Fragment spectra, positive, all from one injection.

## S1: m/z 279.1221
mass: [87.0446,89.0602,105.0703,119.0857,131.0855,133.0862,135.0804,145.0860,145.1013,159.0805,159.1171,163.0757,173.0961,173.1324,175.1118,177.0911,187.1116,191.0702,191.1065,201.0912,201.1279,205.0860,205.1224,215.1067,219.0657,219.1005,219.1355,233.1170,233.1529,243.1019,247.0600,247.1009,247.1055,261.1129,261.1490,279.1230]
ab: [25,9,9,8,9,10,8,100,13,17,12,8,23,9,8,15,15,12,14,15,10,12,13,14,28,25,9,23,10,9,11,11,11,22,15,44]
ion: ["C4H7O2+","C4H9O2+","C8H9+","C9H11+","C10H11+","C6H13O3+","C9H11O+","C7H13O3+","C11H13+","C11H11O+","C12H15+","C10H11O2+","C12H13O+","C13H17+","C12H15O+","C11H13O2+","C13H15O+","C11H11O3+","C12H15O2+","C13H13O2+","C14H17O+","C12H13O3+","C13H17O2+","C14H15O2+","C12H11O4+",null,null,"C14H17O3+",null,"C15H15O3+",null,null,null,"C15H17O4+",null,"C15H19O5+ precursor"]
-> Composition C15H19O5+; not identified further. A better scan would help confirm this. Observed at 3.9 min.

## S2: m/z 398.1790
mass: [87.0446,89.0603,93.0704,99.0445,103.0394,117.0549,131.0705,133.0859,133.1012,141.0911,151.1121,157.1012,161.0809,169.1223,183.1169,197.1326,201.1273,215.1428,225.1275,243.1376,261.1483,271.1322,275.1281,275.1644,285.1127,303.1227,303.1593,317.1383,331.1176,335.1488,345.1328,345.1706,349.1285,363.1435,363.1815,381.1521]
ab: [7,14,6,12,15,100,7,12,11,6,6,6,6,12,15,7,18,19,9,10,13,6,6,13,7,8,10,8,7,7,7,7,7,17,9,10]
ion: ["C4H7O2+","C4H9O2+","C7H9+","C5H7O2+","C4H7O3+","C5H9O3+","C6H11O3+","C6H13O3+","C10H13+","C8H13O2+","C10H15O+","C12H13+","C7H13O4+","C10H17O2+","C14H15+","C15H17+","C14H17O+","C15H19O+","C16H17O+","C16H19O2+","C16H21O3+",null,"C16H19O4+","C17H23O3+","C17H17O4+","C17H19O5+","C18H23O4+","C18H21O5+","C18H19O6+","C18H23O6+","C19H21O6+",null,"C18H21O7+","C19H23O7+",null,null]
-> Likely formula C19H24O8 ([M+NH4]+, ion C19H28NO8+). A better scan would help confirm this. Observed at 3.9 min.

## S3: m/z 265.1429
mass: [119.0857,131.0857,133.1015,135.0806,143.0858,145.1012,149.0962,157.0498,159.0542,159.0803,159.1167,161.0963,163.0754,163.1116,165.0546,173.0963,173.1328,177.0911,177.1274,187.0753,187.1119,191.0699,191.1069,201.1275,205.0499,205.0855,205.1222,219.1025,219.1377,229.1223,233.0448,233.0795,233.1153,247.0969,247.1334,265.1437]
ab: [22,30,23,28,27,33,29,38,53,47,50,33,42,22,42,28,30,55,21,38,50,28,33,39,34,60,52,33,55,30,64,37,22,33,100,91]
ion: ["C9H11+","C10H11+","C10H13+","C9H11O+","C11H11+","C11H13+","C10H13O+","C7H9O4+",null,"C11H11O+","C12H15+","C11H13O+","C10H11O2+","C11H15O+","C9H9O3+","C12H13O+","C13H17+","C11H13O2+","C12H17O+","C12H11O2+","C13H15O+","C11H11O3+","C12H15O2+","C14H17O+",null,"C12H13O3+","C13H17O2+","C13H15O3+","C14H19O2+","C15H17O2+",null,null,null,null,"C15H19O3+","C15H21O4+ precursor"]
-> Likely formula C15H20O4 ([M+H]+, ion C15H21O4+). Observed at 3.9 min.
Structure candidates for C15H22O5 [M+H-H2O]+, most likely first: artemisinin, CC1CCC2C(C)C(=O)OC3OC4(C)CCC1C32OO4 12%; other 88%

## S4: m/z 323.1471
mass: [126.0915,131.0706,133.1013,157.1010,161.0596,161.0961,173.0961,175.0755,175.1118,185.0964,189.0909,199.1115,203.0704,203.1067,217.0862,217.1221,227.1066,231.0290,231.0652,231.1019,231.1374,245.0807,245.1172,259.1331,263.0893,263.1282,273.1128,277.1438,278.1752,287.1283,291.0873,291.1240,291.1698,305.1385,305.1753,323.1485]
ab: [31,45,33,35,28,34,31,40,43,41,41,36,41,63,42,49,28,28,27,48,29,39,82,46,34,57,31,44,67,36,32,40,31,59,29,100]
ion: [null,"C6H11O3+","C10H13+","C12H13+","C10H9O2+","C11H13O+","C12H13O+","C11H11O2+","C12H15O+","C13H13O+","C12H13O2+","C14H15O+","C12H11O3+","C13H15O2+","C13H13O3+","C14H17O2+","C15H15O2+",null,null,"C14H15O3+","C15H19O2+","C14H13O4+","C15H17O3+","C16H19O3+",null,"C15H19O4+","C16H17O4+","C16H21O4+",null,"C17H19O4+",null,"C16H19O5+",null,"C17H21O5+",null,"C17H23O6+ precursor"]
-> Likely formula C17H22O6 ([M+H]+, ion C17H23O6+). Observed at 3.9 min.

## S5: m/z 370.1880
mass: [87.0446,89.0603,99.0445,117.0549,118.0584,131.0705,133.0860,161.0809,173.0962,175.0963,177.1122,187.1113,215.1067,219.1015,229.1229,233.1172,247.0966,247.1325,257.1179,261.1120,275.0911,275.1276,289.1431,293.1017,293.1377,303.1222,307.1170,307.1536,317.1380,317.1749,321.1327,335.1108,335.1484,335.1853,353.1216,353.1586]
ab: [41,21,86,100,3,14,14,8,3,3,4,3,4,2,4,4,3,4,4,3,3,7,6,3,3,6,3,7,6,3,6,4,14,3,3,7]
ion: ["C4H7O2+","C4H9O2+","C5H7O2+","C5H9O3+",null,"C6H11O3+","C6H13O3+","C7H13O4+",null,null,null,null,null,null,null,null,null,null,"C16H17O3+",null,null,"C16H19O4+","C17H21O4+",null,null,"C17H19O5+",null,"C17H23O5+","C18H21O5+",null,"C17H21O6+",null,"C18H23O6+",null,null,"C18H25O7+"]
-> Likely formula C18H24O7 ([M+NH4]+, ion C18H28NO7+). A better scan would help confirm this. Observed at 3.9 min.

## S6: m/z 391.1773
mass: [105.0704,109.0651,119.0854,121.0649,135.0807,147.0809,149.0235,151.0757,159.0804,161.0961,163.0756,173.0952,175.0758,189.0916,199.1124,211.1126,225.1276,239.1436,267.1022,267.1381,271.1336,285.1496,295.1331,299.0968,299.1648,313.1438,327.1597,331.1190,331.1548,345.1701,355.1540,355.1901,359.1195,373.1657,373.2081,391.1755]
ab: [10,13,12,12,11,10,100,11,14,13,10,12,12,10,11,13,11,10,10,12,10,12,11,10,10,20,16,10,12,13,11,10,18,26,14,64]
ion: ["C8H9+","C7H9O+","C9H11+","C8H9O+","C9H11O+","C10H11O+","C8H5O3+","C9H11O2+","C11H11O+","C11H13O+","C10H11O2+",null,"C11H11O2+","C12H13O2+","C14H15O+","C15H15O+","C16H17O+","C17H19O+",null,"C18H19O2+","C17H19O3+","C18H21O3+","C19H19O3+",null,"C19H23O3+","C19H21O4+","C20H23O4+","C18H19O6+","C19H23O5+","C20H25O5+","C21H23O5+",null,null,"C21H25O6+",null,"C21H27O7+ precursor"]
-> Likely formula C21H26O7 ([M+H]+, ion C21H27O7+). A better scan would help confirm this. Observed at 4.0 min.
Structure candidates for C21H26O7 [M+H]+, most likely first: Salvinorin B, COC(=O)C1CC(O)C(=O)C2C1(C)CCC1C(=O)OC(c3ccoc3)CC12C 20%; other 80%

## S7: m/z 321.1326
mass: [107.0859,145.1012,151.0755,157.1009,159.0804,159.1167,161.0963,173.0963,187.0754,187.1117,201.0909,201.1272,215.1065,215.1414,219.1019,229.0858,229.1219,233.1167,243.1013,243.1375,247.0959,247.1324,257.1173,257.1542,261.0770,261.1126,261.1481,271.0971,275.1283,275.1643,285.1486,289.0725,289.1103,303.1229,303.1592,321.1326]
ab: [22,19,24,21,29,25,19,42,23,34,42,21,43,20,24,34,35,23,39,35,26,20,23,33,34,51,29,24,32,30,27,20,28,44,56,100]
ion: ["C8H11+","C11H13+","C9H11O2+","C12H13+","C11H11O+","C12H15+","C11H13O+","C12H13O+","C12H11O2+","C13H15O+","C13H13O2+","C14H17O+","C14H15O2+",null,"C13H15O3+","C14H13O3+","C15H17O2+","C14H17O3+","C15H15O3+","C16H19O2+","C14H15O4+","C15H19O3+","C16H17O3+",null,"C14H13O5+","C15H17O4+",null,"C16H15O4+","C16H19O4+",null,null,null,null,"C17H19O5+",null,"C17H21O6+ precursor"]
-> Composition C17H21O6+; not identified further. Observed at 4.0 min.

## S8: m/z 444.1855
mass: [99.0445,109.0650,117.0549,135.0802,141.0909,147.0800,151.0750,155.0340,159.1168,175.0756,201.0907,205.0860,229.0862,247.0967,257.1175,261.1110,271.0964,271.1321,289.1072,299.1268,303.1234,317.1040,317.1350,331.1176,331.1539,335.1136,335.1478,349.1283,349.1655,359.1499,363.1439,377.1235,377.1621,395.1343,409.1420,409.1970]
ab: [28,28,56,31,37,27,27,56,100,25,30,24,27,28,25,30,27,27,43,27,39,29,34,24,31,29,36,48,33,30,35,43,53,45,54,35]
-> Small ions: 159.1168 C12H15+, 117.0549 C5H9O3+, 99.0445 C5H7O2+. Observed at 4.1 min.

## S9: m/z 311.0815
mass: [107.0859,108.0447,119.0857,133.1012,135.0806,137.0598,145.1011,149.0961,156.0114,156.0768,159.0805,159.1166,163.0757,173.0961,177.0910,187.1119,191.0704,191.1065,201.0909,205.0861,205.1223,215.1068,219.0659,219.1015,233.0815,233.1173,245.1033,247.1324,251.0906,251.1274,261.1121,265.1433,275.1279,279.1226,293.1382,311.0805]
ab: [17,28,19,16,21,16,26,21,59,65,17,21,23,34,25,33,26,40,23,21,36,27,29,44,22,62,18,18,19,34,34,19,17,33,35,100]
ion: ["C8H11+","C6H6NO+","C9H11+","C10H13+","C9H11O+","C8H9O2+",null,"C10H13O+","C6H6NO2S+","C6H10N3O2+",null,null,"C10H11O2+","C10H11N3+•",null,"C11H13N3+•",null,"C10H13N3O+•","C11H11N3O+•","C10H11N3O2+•","C11H15N3O+•","C12H13N3O+•",null,"C11H13N3O2+•",null,"C12H15N3O2+•","C12H13N4O2+",null,"C11H13N3O4+•",null,null,null,null,null,null,"C12H15N4O4S+ precursor"]
-> [M+H]+ of C12H14N4O4S; best candidate, uncertain: Sulfadimethoxine, COc1cc(NS(=O)(=O)c2ccc(N)cc2)nc(OC)n1. Observed at 4.1 min.
Structure candidates for C12H14N4O4S [M+H]+, most likely first: Sulfadimethoxine, COc1cc(NS(=O)(=O)c2ccc(N)cc2)nc(OC)n1 57%; other 43%

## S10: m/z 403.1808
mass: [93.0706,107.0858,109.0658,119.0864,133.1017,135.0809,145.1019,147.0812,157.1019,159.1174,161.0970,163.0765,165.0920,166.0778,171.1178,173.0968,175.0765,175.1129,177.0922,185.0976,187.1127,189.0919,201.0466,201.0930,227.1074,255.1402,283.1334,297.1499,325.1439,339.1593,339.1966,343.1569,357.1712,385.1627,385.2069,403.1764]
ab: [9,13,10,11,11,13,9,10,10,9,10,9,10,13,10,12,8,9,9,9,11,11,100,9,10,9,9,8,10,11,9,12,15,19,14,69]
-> Small ions: 171.1178 C13H15+, 159.1174 C12H15+, 157.1019 C12H13+, 145.1019 C11H13+, 135.0809 C9H11O+, 133.1017 C10H13+, 119.0864 C9H11+, 109.0658 C7H9O+, 107.0858 C8H11+, 93.0706 C7H9+. Observed at 4.1 min.

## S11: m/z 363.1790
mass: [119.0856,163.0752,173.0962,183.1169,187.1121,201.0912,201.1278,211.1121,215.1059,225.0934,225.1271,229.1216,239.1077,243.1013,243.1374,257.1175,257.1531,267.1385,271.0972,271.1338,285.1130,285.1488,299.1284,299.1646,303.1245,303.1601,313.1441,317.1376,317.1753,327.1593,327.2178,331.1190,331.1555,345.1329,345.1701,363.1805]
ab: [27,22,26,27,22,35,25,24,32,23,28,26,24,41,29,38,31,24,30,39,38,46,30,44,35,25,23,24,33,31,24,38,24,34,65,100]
ion: ["C9H11+","C10H11O2+","C12H13O+","C14H15+","C13H15O+","C13H13O2+","C14H17O+","C15H15O+",null,null,"C16H17O+",null,null,"C15H15O3+","C16H19O2+","C16H17O3+","C17H21O2+","C18H19O2+",null,"C17H19O3+","C17H17O4+","C18H21O3+","C18H19O4+","C19H23O3+","C17H19O5+","C18H23O4+","C19H21O4+","C18H21O5+","C19H25O4+","C20H23O4+",null,null,"C19H23O5+",null,"C20H25O5+","C20H27O6+ precursor"]
-> Likely formula C20H26O6 ([M+H]+, ion C20H27O6+). Observed at 4.1 min.

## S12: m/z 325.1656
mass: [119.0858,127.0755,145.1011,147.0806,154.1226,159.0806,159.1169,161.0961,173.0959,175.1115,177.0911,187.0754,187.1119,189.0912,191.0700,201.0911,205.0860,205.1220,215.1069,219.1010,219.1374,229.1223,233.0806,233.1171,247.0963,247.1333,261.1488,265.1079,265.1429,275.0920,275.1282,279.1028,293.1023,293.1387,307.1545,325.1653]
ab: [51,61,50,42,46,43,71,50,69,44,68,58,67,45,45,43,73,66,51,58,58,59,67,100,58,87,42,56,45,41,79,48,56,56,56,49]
ion: ["C9H11+","C7H11O2+","C11H13+","C10H11O+",null,"C11H11O+","C12H15+","C11H13O+","C12H13O+","C12H15O+","C11H13O2+",null,"C13H15O+","C12H13O2+","C11H11O3+",null,"C12H13O3+","C13H17O2+","C14H15O2+","C13H15O3+","C14H19O2+","C15H17O2+",null,"C14H17O3+","C14H15O4+","C15H19O3+","C16H21O3+","C14H17O5+","C15H21O4+",null,"C16H19O4+",null,null,"C16H21O5+","C17H23O5+","C17H25O6+ precursor"]
-> Likely formula C17H24O6 ([M+H]+, ion C17H25O6+). Observed at 4.2 min.

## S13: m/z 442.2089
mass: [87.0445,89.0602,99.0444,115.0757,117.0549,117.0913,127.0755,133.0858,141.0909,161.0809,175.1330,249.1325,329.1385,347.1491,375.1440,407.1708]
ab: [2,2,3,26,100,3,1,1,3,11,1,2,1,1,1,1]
ion: [null,null,null,"C6H11O2+","C5H9O3+",null,null,null,null,"C7H13O4+",null,null,null,null,null,null]
-> Likely formula C21H28O9 ([M+NH4]+, ion C21H32NO9+). A better scan would help confirm this. Observed at 4.2 min.

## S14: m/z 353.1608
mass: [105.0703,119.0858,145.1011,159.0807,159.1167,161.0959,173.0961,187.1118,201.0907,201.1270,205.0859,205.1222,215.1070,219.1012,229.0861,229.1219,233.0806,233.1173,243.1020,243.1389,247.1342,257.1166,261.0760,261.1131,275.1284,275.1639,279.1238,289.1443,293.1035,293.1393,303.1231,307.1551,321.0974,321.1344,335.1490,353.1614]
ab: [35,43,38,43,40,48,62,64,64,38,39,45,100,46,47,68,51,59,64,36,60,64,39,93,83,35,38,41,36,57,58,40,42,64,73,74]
ion: ["C8H9+","C9H11+","C11H13+","C11H11O+","C12H15+","C11H13O+","C12H13O+","C13H15O+","C13H13O2+","C14H17O+","C12H13O3+","C13H17O2+","C14H15O2+","C13H15O3+",null,"C15H17O2+","C13H13O4+","C14H17O3+","C15H15O3+","C16H19O2+","C15H19O3+","C16H17O3+",null,"C15H17O4+","C16H19O4+","C17H23O3+","C15H19O5+","C17H21O4+","C15H17O6+","C16H21O5+","C17H19O5+","C17H23O5+",null,"C17H21O6+","C18H23O6+","C18H25O7+ precursor"]
-> Likely formula C18H24O7 ([M+H]+, ion C18H25O7+). Observed at 4.2 min.

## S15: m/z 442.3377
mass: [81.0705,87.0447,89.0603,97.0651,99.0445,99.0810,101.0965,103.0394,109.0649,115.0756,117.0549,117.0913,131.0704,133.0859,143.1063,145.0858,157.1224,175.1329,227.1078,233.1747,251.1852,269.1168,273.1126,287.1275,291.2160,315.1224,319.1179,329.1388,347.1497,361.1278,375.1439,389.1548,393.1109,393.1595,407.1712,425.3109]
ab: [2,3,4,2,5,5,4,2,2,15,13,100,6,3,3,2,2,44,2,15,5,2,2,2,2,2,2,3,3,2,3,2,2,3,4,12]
ion: [null,null,"C4H9O2+",null,"C5H7O2+","C6H11O+",null,null,null,"C6H11O2+","C5H9O3+","C6H13O2+","C6H11O3+",null,null,null,null,"C9H19O3+",null,"C12H25O4+","C12H27O5+",null,null,null,null,null,null,null,null,null,null,null,null,null,null,"C21H45O8+"]
-> [M+NH4]+ of C21H44O8; best candidate, uncertain: PPG (7), CC(O)COC(C)COC(C)COC(C)COC(C)COC(C)COC(C)CO. Observed at 4.2 min.
Structure candidates for C21H44O8 [M+NH4]+, most likely first: PPG (7), CC(O)COC(C)COC(C)COC(C)COC(C)COC(C)COC(C)CO 65%; CC(O)COCC(C)OCC(C)OCC(C)OCC(C)OCC(C)OCC(C)O 4%; other 31%

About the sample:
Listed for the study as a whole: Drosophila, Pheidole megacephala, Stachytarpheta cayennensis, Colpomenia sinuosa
MS platform: Q Exactive
Method: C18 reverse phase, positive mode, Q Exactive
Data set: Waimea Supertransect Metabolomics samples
